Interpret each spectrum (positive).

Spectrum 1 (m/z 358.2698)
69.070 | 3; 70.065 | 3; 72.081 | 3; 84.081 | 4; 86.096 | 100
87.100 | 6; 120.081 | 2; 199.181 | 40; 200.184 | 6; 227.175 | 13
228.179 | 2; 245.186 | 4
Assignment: Likely formula C18H35N3O4 ([M+H]+, ion C18H36N3O4+). RT = 157 s.
Peaks: m/z 84.081 C5H10N+; m/z 86.096 C5H12N+; m/z 199.181 C11H23N2O+; m/z 227.175 C12H23N2O2+; m/z 245.186 C12H25N2O3+
Ranked candidates for C18H35N3O4 [M+H]+: Leu-leu-leu, CC(C)CC(N)C(=O)NC(CC(C)C)C(=O)NC(CC(C)C)C(=O)O: 15%; Ile-Ile-Ile, CCC(C)C(N)C(=O)NC(C(=O)NC(C(=O)O)C(C)CC)C(C)CC: 4%; other: 81%

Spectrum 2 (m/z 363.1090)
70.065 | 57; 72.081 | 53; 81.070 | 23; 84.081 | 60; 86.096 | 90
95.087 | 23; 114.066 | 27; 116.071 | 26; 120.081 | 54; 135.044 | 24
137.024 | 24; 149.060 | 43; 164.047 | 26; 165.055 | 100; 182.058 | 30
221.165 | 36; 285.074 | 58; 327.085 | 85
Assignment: Likely calcium adduct ion: CaC12H23N2O8+. RT = 157 s

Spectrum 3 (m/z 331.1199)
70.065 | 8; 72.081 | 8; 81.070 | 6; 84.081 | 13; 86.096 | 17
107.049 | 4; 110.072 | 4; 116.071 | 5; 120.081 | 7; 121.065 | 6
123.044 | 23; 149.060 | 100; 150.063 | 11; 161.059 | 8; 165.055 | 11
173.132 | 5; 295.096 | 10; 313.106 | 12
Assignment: Formula candidates: C19H15N4O2+, score 0.11. Low-mass fragments fit 120.081 C8H10N+, 116.071 C5H10NO2+, 86.096 C5H12N+, 84.081 C5H10N+, 81.070 C6H9+, 72.081 C4H10N+, 70.065 C4H8N+. Commonly read as 86.096 (leucine or isoleucine immonium), though other structures fit. RT = 158 s

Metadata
Species: Mus musculus
Instrument: Q-Exactive
Preparation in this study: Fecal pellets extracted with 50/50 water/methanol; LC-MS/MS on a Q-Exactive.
Sample metadata: medium: high-fat diet; setting: On counter; time: collection 1; treatment: room air control; extract: 50/50 water/methanol; dose: 4 weeks; cage: 11; material: feces; genotype: LDLR knockout; latitude and longitude as deposited: 32.84 N, 117.26 W
Title: Mouse Fecal Metabolites
Repository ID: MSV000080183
